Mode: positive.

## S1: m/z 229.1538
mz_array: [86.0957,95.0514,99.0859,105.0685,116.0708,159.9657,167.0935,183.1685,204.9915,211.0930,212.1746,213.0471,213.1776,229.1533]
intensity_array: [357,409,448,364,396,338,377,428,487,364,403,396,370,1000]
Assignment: By mass alone: 116.0708 C5H10NO2+, 86.0957 C5H12N+. Commonly read as 86.0957 (leucine or isoleucine immonium), though other structures fit. RT 1.0 min.

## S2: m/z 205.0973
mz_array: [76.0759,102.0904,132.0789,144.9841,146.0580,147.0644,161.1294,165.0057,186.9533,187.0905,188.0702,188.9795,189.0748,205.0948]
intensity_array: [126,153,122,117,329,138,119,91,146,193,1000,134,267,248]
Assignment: Ion C11H13N2O2+, likely [M+H]+ of C11H12N2O2; structure open. RT 1.0 min.

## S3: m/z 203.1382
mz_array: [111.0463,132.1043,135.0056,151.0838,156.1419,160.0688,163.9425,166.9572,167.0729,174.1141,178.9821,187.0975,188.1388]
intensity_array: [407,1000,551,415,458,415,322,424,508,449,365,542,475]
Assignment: Composition C9H19N2O3+; not identified further. This scan alone may not settle the call. Much of the strong signal is not assigned to this ion. RT 0.9 min.

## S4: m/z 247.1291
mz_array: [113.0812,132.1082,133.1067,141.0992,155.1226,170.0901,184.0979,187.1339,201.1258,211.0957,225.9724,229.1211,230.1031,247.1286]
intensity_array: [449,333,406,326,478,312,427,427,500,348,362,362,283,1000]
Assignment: Tentative composition C10H19N2O5+. The call may need more than this one scan. RT 0.9 min.

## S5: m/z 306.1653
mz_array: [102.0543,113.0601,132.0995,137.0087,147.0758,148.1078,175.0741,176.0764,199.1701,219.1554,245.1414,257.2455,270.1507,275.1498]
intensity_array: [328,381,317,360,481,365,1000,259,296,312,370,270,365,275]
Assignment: By mass alone: 102.0543 C4H8NO2+. RT 0.9 min.

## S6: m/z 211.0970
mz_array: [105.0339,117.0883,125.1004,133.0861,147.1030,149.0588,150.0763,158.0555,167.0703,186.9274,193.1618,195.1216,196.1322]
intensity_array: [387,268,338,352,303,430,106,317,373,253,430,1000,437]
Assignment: Tentative composition C11H15O4+. This scan alone may not settle the call. Much of the strong signal is not assigned to this ion. RT 0.9 min.

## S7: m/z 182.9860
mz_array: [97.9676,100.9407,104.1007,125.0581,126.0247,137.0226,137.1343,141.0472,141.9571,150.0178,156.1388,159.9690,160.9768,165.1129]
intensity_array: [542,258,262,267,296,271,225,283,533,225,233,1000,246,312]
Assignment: Likely inorganic or metal-containing ion. This scan alone may not settle the call. RT 1.1 min.

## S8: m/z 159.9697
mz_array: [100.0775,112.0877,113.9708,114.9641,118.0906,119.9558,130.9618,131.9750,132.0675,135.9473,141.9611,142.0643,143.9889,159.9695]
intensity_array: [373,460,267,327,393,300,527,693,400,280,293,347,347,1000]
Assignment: Tentative composition C4H2NO4S+. This scan alone may not settle the call. Much of the strong signal is not assigned to this ion. RT 0.9 min.

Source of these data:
Organism or sample type: Homo sapiens
Acquired on: maXis
Study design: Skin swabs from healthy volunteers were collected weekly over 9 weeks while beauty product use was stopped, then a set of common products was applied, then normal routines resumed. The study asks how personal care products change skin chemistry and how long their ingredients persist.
Run details: material: skin swab, Face; treatment: personal products resumed; clinical group: healthy; time: week 8; method: C18 positive ESI, maXis Q-TOF
Title: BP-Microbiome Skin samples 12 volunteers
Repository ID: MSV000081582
